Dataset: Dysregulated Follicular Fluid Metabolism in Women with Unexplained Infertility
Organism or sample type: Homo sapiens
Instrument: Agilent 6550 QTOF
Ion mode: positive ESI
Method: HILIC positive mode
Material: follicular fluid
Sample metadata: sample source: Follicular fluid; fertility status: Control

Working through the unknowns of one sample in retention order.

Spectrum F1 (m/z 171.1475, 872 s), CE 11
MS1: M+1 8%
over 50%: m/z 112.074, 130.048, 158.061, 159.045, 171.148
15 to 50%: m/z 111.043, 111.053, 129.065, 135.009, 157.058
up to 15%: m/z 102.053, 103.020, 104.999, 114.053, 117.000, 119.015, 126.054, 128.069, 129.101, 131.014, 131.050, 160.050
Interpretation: Best ion formula, uncertain: C9H19N2O+. The call may need more than this one scan. Much of the strong signal is not assigned to this ion.

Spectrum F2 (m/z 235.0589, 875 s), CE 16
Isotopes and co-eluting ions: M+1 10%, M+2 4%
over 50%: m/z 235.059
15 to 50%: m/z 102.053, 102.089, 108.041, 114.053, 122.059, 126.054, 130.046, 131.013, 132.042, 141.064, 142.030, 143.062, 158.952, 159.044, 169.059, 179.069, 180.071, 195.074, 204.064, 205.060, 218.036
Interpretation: Low-mass fragments fit 169.059 C7H9N2O3+, 141.064 C6H9N2O2+, 102.053 C4H8NO2+.

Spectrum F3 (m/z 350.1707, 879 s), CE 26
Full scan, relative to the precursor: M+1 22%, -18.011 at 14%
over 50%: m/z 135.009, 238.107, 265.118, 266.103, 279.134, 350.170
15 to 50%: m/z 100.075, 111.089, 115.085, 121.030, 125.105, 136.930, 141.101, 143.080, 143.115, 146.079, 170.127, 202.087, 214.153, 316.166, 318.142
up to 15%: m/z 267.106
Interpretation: Low-mass fragments fit 170.127 C8H16N3O+, 143.080 C6H11N2O2+.

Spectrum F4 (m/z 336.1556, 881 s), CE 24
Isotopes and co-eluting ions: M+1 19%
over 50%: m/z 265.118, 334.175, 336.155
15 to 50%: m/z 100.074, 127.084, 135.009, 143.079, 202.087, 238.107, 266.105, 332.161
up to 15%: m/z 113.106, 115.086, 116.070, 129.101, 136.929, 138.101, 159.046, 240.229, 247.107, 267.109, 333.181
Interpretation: Low-mass fragments fit 143.079 C6H11N2O2+, 116.070 C5H10NO2+, 115.086 C5H11N2O+.

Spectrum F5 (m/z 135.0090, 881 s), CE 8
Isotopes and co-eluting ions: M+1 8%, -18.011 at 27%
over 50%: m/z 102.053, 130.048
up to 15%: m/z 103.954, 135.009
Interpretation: Unknown.

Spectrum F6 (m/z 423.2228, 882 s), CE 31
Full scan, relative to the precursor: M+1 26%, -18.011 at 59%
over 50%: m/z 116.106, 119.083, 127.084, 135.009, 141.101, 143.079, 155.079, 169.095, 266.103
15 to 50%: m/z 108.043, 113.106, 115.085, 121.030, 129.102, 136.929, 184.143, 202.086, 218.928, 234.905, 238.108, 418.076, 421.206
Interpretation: Low-mass fragments fit 115.085 C5H11N2O+, 113.106 C6H13N2+.

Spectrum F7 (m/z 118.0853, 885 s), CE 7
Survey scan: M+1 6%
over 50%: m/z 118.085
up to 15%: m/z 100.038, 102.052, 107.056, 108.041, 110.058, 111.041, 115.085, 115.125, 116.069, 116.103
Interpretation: Best ion formula, uncertain: C5H12NO2+.

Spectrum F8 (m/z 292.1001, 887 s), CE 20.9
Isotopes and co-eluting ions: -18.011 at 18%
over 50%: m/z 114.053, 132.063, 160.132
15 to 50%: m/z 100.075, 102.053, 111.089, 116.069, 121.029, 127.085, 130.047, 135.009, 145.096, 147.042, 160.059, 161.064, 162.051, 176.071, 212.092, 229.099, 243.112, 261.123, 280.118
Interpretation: Best ion formula, uncertain: C11H18NO8+. A better scan would help confirm this.

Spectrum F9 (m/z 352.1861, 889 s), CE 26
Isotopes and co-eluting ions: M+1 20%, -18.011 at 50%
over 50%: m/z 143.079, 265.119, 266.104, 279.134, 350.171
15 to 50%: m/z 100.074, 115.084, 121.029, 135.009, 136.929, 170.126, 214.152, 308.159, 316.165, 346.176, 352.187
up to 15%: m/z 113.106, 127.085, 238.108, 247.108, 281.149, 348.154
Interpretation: Losses from the precursor: 2 H2O to 316.165. Low-mass fragments fit 113.106 C6H13N2+.

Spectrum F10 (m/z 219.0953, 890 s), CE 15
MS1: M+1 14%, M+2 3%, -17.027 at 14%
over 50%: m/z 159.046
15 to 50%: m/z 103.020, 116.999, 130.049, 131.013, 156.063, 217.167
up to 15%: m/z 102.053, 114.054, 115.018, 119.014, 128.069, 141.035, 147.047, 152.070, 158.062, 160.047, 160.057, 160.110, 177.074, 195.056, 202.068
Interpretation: Best ion formula, uncertain: C8H15N2O5+. The call may need more than this one scan. Much of the strong signal is not assigned to this ion.

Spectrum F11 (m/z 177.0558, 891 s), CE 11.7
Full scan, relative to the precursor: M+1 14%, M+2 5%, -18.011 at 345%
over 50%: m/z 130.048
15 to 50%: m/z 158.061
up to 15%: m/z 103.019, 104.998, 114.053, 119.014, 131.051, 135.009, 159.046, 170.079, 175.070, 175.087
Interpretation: Probably not a sample metabolite as such: iron adduct ion, FeC6H17O2+. Confidence 0.85.

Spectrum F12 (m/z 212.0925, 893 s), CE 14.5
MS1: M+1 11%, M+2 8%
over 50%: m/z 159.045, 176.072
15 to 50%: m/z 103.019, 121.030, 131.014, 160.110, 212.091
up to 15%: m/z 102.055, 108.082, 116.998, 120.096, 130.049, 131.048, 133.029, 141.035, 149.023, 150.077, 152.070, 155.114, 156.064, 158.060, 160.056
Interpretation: Losses from the precursor: 2 H2O to 176.072, C3H9NO2 to 121.030. Low-mass fragments fit 152.070 C8H10NO2+, 130.049 C5H8NO3+, 102.055 C4H8NO2+.

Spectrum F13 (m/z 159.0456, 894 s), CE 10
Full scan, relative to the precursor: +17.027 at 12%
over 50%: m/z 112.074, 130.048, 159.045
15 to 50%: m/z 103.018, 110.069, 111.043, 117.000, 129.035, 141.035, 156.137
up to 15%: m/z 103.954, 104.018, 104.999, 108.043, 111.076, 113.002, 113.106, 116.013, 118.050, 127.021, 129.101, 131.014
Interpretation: Losses from the precursor: H2O to 141.035, CH2O to 129.035, C3H6 to 117.000, CH4S to 111.043.

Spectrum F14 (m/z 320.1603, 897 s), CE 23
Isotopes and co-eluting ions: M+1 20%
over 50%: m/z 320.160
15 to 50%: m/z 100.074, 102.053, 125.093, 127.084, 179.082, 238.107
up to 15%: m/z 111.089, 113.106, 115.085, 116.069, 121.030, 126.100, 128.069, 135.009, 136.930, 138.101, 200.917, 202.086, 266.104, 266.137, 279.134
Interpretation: Low-mass fragments fit 138.101 C7H12N3+, 116.069 C5H10NO2+, 115.085 C5H11N2O+.

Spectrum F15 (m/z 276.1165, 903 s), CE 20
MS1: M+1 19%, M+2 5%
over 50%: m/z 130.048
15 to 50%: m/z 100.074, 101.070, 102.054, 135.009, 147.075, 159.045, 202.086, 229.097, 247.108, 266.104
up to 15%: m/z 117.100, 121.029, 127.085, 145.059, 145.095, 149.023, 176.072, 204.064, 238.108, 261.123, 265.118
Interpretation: Ion formula C10H18N3O6+; adduct and structure open. Likely class: Carboxylic acids and derivatives. A better scan would help confirm this. Confidence 0.92.

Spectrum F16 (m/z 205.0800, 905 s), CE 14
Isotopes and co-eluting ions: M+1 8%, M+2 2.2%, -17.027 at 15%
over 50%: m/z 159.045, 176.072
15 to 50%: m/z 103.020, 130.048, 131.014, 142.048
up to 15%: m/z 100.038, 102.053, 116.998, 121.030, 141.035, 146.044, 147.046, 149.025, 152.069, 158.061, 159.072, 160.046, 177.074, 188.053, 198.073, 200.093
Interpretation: Best ion formula, uncertain: C7H13N2O5+. The call may need more than this one scan. Much of the strong signal is not assigned to this ion.

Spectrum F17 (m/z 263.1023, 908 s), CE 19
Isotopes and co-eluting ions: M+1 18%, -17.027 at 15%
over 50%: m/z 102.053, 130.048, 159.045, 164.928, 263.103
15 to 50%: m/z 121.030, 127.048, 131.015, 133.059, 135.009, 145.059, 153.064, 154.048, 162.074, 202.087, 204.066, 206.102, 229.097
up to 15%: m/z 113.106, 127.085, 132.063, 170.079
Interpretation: Low-mass fragments fit 145.059 C5H9N2O3+, 130.048 C5H8NO3+, 127.048 C5H7N2O2+.

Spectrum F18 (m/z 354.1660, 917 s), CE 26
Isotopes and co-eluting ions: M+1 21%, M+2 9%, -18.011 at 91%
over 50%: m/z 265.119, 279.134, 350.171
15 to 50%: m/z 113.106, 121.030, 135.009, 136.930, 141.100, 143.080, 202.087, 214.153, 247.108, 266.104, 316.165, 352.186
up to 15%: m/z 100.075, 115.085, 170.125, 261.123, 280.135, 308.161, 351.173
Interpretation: Losses from the precursor: CH2O2 to 308.161, C2H5NO2 to 279.134. Low-mass fragments fit 143.080 C6H11N2O2+, 115.085 C5H11N2O+, 113.106 C6H13N2+.

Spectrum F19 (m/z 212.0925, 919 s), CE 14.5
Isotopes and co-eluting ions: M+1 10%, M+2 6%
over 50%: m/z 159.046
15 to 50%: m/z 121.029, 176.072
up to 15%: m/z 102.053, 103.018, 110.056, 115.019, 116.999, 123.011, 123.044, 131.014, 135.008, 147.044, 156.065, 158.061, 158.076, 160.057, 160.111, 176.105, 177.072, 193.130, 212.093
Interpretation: Ranked ion formulas (unconfirmed): C7H18NO4S+ 0.21. Losses from the precursor: 2 H2O to 176.072, 3 H2O to 158.061, C3H9NO2 to 121.029. Low-mass fragments fit 156.065 C7H10NO3+, 123.044 C7H7O2+.

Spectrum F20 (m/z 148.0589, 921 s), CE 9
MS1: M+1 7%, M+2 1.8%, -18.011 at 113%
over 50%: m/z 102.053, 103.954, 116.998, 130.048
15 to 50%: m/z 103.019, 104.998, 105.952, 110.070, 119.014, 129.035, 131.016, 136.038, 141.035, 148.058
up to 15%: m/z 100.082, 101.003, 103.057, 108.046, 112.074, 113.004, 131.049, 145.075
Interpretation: Ion formula C5H10NO4+; adduct and structure open. A better scan would help confirm this. Much of the strong signal is not assigned to this ion.

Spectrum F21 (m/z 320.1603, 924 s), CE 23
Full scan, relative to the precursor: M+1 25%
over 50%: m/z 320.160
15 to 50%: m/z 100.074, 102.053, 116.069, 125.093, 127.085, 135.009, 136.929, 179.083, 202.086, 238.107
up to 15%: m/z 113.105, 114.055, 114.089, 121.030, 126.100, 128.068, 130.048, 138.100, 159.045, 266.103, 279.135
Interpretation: Low-mass fragments fit 130.048 C5H8NO3+, 114.055 C5H8NO2+.

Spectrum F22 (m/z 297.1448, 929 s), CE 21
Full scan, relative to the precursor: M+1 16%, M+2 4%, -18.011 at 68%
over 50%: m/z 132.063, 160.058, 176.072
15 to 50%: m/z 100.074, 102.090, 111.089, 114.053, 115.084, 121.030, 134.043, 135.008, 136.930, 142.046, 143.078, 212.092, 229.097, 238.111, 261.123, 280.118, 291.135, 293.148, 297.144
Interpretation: Losses from the precursor: NH3 to 280.118, 2 H2O to 261.123.
